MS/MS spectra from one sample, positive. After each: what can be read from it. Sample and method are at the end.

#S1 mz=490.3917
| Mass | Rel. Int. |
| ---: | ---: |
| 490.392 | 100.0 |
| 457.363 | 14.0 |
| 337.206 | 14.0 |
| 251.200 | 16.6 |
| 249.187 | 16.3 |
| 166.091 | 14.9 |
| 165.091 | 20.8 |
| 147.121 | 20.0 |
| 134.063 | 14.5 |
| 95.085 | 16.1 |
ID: Tentative composition C30H52NO4+. Some main peaks are unassigned, so the spectrum may be mixed. RT 11.7 min.

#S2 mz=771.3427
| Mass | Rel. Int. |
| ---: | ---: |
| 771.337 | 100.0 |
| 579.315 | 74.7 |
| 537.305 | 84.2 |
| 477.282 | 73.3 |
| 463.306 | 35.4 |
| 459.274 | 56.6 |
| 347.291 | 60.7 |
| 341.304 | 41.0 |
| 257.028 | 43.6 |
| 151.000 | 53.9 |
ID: Tentative composition C35H56NaO17+. (p = 0.69). RT 12.0 min.
Peak assignments: 151.000: C5H4NaO4+ | 341.304: C21H41O3+ | 771.337: precursor

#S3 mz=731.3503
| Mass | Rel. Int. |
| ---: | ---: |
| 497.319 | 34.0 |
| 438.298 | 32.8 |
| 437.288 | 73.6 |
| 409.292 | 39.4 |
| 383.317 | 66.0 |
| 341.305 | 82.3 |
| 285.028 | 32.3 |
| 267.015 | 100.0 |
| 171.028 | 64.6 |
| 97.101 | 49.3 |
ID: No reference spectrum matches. No confident formula. Fragments with one fitting formula: 97.101 C7H13+. RT 12.0 min.

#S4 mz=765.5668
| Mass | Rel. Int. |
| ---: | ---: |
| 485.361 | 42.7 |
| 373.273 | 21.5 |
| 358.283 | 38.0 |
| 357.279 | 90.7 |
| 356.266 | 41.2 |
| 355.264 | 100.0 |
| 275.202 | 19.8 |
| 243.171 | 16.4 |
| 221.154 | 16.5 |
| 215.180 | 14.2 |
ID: Tentative composition C48H77O7+. (p = 0.89). RT 12.1 min.
Structure candidates for C48H76O7 [M+H]+, most likely first: CC(CCC(=O)OC1CCC2(C)C(C1)CC(O)C1C2CCC2(C)C(C(C)CCC(=O)O)CCC12)C1CCC2C3C(=O)CC4CC(O)CCC4(C)C3CCC12C (0.13) | something else (0.87)
Peak assignments: 215.180: C16H23+ | 221.154: C14H21O2+ | 275.202: C18H27O2+ | 355.264: C24H35O2+ | 357.279: C24H37O2+ | 373.273: C24H37O3+ | 485.361: C31H49O4+

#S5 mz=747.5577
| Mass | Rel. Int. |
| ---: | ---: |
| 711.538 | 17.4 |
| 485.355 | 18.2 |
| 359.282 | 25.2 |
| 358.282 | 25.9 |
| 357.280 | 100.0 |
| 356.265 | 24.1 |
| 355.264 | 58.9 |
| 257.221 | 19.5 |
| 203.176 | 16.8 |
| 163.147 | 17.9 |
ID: Tentative composition C48H75O6+. Another ion of the same compound would help confirm this. Some main peaks are unassigned, so the spectrum may be mixed. RT 12.1 min.

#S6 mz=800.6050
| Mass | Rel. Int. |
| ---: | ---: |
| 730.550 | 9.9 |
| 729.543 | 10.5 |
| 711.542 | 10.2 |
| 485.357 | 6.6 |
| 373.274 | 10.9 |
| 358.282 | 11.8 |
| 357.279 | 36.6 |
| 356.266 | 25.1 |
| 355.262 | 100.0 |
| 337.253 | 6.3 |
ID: [M+NH4]+ of C48H78O8; a weak lead is CC(CCC(=O)OC1CCC2(C)C(C1)CC(O)C1C2CC(O)C2(C)C(C(C)CCC(=O)O)CCC12)C1CCC2C3C(O)CC4CC(O)CCC4(C)C3CCC12C or something close to it. Class: Steroids and steroid derivatives. (p = 0.51). RT 12.1 min.
Structure candidates for C48H78O8 [M+NH4]+, most likely first: CC(CCC(=O)O)C1CCC2C3C(O)CC4CC(OC(=O)CCC(C)C5CCC6C7C(O)CC8CC(O)CCC8(C)C7CC(O)C56C)CCC4(C)C3CCC12C (0.30) | CC(CCC(=O)OC1CCC2(C)C(C1)CC(O)C1C2CC(O)C2(C)C(C(C)CCC(=O)O)CCC12)C1CCC2C3C(O)CC4CC(O)CCC4(C)C3CCC12C (0.27) | CC(CCC(=O)OC1CCC2(C)C(C1)CC(O)C1C2CC(O)C2(C)C(C(C)CCC(=O)O)CCC12)C1CCC2C3CCC4CC(O)CCC4(C)C3CC(O)C12C (0.14) | something else (0.29)
Peak assignments: 337.253: C24H33O+ | 355.262: C24H35O2+ | 357.279: C24H37O2+ | 373.274: C24H37O3+ | 485.357: C31H49O4+ | 729.543: C48H73O5+ (loss of H9NO3)

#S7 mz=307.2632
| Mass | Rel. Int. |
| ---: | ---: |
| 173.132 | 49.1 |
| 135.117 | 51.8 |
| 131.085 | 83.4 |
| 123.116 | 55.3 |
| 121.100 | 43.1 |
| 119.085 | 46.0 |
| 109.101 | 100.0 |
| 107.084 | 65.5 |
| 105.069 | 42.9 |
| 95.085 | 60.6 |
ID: The ion is C20H35O2+. This scan alone may not settle the call. (p = 0.96). RT 12.2 min.
Peak assignments: 95.085: C7H11+ | 105.069: C8H9+ | 107.084: C8H11+ | 109.101: C8H13+ | 119.085: C9H11+ | 121.100: C9H13+ | 123.116: C9H15+ | 131.085: C10H11+ | 135.117: C10H15+

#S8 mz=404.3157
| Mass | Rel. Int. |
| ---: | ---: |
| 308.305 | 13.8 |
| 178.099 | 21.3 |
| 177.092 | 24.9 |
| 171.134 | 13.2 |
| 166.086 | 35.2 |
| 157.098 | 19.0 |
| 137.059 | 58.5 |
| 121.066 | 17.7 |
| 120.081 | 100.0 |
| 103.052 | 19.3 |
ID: Tentative composition C25H42NO3+. (p = 0.54). RT 12.3 min.
Structure candidates for C25H41NO3 [M+H]+, most likely first: Phe-C16:0, CCCCCCCCCCCCCCCC(=O)NC(Cc1ccccc1)C(=O)O (0.47) | something else (0.53)
Peak assignments: 120.081: C8H10N+ | 121.066: C8H9O+ | 137.059: C8H9O2+ | 166.086: C9H12NO2+ | 177.092: C11H13O2+

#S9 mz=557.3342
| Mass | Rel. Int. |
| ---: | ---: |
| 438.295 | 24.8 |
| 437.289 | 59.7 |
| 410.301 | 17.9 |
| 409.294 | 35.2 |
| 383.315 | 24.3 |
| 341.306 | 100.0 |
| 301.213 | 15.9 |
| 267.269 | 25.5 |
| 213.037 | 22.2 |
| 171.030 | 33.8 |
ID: Likely formula C29H48O10 ([M+H]+, ion C29H49O10+). (p = 0.81). RT 12.4 min.
Structure candidates for C29H50O11 [M+H-H2O]+, most likely first: CCCCCCCCCCCCCCCCCC(=O)OCC(O)COC(=O)C(OC(C)=O)C(OC(C)=O)C(=O)O (0.08) | CCCCCCCCCCCCCCCCCC(=O)OCC(CO)OC(=O)C(OC(C)=O)C(OC(C)=O)C(=O)O (0.04) | something else (0.88)
Peak assignments: 171.030: C7H7O5+ | 213.037: C9H9O6+ | 267.269: C18H35O+ | 301.213: C20H29O2+ | 341.306: C21H41O3+ | 383.315: C23H43O4+ | 409.294: C24H41O5+ | 437.289: C25H41O6+

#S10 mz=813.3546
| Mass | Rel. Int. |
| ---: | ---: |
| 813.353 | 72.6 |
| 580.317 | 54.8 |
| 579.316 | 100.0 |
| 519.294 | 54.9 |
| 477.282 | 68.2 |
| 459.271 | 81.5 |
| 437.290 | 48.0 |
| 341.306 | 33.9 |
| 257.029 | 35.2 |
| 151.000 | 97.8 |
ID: [M+Na]+ of C37H58O18; a weak lead is CCCCCCCCCCCCCCCCCC(=O)OCC(COC(=O)C(OC(C)=O)C(OC(C)=O)C(=O)O)OC(=O)C(OC(C)=O)C(OC(C)=O)C(=O)O or something close to it. (p = 0.55). RT 12.4 min.
Structure candidates for C37H58O18 [M+Na]+, most likely first: CCCCCCCCCCCCCCCCCC(=O)OCC(COC(=O)C(OC(C)=O)C(OC(C)=O)C(=O)O)OC(=O)C(OC(C)=O)C(OC(C)=O)C(=O)O (0.55) | something else (0.45)
Peak assignments: 151.000: C5H4NaO4+ | 341.306: C21H41O3+ | 813.353: precursor

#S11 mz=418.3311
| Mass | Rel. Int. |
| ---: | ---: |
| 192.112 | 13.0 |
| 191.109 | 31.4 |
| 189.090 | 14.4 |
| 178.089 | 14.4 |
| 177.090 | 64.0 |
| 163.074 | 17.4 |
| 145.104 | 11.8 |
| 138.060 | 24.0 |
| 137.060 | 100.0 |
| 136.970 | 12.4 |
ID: Tentative composition C26H44NO3+. (p = 0.52). RT 12.5 min.
Structure candidates for C26H43NO3 [M+H]+, most likely first: N-[(4-hydroxy-3-methoxyphenyl)methyl]octadec-7-enamide, CCCCCCCCCCC=CCCCCCC(=O)NCc1ccc(O)c(OC)c1 (0.05) | N-[(4-hydroxy-3-methoxyphenyl)methyl]octadec-10-enamide, CCCCCCCC=CCCCCCCCCC(=O)NCc1ccc(O)c(OC)c1 (0.05) | N-[(4-hydroxy-3-methoxyphenyl)methyl]octadec-12-enamide, CCCCCC=CCCCCCCCCCCC(=O)NCc1ccc(O)c(OC)c1 (0.04) | something else (0.86)
Peak assignments: 137.060: C8H9O2+ | 163.074: C10H11O2+ | 177.090: C11H13O2+ | 189.090: C12H13O2+

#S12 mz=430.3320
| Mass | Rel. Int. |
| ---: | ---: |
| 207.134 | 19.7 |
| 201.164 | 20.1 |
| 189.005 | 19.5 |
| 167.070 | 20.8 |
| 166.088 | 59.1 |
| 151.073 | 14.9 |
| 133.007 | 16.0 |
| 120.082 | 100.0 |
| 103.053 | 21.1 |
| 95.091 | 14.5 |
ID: Tentative composition C27H44NO3+. (p = 0.88). RT 12.5 min.
Peak assignments: 103.053: C8H7+ | 120.082: C8H10N+ | 151.073: C9H11O2+ | 166.088: C9H12NO2+ | 167.070: C9H11O3+ | 201.164: C15H21+

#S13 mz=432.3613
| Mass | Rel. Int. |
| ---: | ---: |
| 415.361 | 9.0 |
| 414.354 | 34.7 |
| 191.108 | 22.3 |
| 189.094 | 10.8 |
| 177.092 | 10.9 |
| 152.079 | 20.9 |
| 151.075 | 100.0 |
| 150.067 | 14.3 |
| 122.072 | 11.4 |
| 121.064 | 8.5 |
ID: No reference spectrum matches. Tentative formulas, best first: C24H51NO3P+ (score 0.10, explains 70%). RT 12.7 min.

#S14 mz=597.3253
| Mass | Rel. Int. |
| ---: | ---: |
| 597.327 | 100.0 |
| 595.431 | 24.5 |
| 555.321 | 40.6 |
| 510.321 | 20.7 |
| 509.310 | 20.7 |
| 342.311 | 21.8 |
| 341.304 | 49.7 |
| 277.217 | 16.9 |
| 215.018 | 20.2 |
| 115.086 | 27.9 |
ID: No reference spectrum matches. No confident formula. Fragments with one fitting formula: 115.086 C5H11N2O+. RT 12.7 min.

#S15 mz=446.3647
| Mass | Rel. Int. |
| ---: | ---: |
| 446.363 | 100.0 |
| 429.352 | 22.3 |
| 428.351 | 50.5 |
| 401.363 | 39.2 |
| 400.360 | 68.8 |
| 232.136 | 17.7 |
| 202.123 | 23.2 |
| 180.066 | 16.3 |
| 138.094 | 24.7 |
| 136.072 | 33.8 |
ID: Tentative composition C28H48NO3+. RT 12.8 min.

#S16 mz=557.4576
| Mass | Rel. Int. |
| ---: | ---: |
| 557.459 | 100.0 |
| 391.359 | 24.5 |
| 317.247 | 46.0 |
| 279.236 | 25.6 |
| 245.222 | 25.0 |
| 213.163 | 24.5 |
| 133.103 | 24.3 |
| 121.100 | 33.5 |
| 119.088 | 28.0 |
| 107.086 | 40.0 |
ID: Tentative composition C36H61O4+. (p = 0.54). RT 13.0 min.
Peak assignments: 107.086: C8H11+ | 121.100: C9H13+ | 213.163: C16H21+ | 317.247: C21H33O2+ | 391.359: C26H47O2+ | 557.459: precursor

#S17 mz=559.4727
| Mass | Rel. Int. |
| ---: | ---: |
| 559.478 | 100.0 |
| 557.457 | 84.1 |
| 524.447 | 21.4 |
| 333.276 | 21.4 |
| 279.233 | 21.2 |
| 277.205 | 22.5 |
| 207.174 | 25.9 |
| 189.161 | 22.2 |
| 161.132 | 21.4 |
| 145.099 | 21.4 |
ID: Tentative composition C36H63O4+. RT 13.2 min.

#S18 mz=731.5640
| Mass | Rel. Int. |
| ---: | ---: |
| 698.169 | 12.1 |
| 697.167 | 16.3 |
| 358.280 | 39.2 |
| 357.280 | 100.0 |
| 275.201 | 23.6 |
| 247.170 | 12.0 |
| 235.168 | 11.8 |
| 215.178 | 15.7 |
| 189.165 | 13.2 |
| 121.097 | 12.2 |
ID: Tentative composition C48H75O5+. (p = 0.52). RT 13.3 min.
Structure candidates for C48H74O5 [M+H]+, most likely first: CCC=CCC=CCC=CCC=CCC=CCC=CCCCCC(=O)OC1CCC2(C)C(CCC3C2CC(O)C2(C)C(C(C)CCC(=O)O)CCC32)C1 (0.39) | something else (0.61)
Peak assignments: 189.165: C14H21+ | 215.178: C16H23+ | 235.168: C15H23O2+ | 247.170: C16H23O2+ | 275.201: C18H27O2+ | 357.280: C24H37O2+

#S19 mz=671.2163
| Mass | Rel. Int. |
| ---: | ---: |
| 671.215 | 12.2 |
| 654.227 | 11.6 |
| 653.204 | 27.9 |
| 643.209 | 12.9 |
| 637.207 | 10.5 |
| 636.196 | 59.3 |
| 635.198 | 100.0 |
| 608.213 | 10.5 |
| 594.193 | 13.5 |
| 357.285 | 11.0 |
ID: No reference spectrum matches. Tentative formulas, best first: C34H41BrFN2O6+ (score 0.88, explains 80%). Top candidate: [M+H]+ of C34H40BrFN2O6. If C34H41BrFN2O6+: assigned ions: 653.204 C34H39BrFN2O5+, 636.196 C34H39BrNO6+, 635.198 C34H37BrFN2O4+. Precursor loses H2O to 653.204. RT 13.3 min.

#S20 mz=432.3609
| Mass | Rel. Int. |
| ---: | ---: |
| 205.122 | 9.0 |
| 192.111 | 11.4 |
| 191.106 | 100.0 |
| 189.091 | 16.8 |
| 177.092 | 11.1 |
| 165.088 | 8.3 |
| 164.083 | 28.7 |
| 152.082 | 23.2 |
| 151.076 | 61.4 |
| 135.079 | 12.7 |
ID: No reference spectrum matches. Tentative formulas, best first: C26H46N3O2+ (score 0.79, explains 94%). Top candidate: [M+H]+ of C26H45N3O2. If C26H46N3O2+: fragment formulas: 205.122 C13H17O2+, 191.106 C12H15O2+, 189.091 C12H13O2+, 177.092 C11H13O2+, 151.076 C9H11O2+. RT 13.5 min.

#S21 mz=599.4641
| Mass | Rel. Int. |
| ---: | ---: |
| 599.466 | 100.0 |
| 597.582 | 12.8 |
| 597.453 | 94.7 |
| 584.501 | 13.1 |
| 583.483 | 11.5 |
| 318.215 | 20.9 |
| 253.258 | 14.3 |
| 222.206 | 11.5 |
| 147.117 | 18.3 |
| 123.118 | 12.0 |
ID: Tentative composition C36H64NaO5+. Another ion of the same compound would help confirm this. RT 13.6 min.

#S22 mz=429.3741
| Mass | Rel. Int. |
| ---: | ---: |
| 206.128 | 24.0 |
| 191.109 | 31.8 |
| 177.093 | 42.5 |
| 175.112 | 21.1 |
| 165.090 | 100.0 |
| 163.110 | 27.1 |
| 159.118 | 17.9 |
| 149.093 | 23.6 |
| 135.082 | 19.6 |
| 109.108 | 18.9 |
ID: Tentative composition C29H49O2+. (p = 0.56). RT 14.2 min.
Peak assignments: 135.082: C9H11O+ | 159.118: C12H15+ | 163.110: C11H15O+ | 165.090: C10H13O2+ | 175.112: C12H15O+ | 177.093: C11H13O2+

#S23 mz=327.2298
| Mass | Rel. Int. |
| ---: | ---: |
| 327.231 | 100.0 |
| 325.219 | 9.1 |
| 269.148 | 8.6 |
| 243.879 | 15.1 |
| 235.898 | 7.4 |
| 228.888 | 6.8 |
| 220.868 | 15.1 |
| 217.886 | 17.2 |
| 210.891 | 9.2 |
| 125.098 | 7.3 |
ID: Tentative composition C22H31O2+. This scan alone may not settle the call. RT 14.3 min.

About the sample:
Organisms in the study include: Homo sapiens, Rattus norvegicus
Mass spectrometer: maXis
Preparation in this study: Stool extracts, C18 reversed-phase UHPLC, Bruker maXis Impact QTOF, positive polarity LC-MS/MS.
Material: stool
Method: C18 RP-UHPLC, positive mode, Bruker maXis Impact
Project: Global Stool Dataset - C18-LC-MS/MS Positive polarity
Keywords: Stool
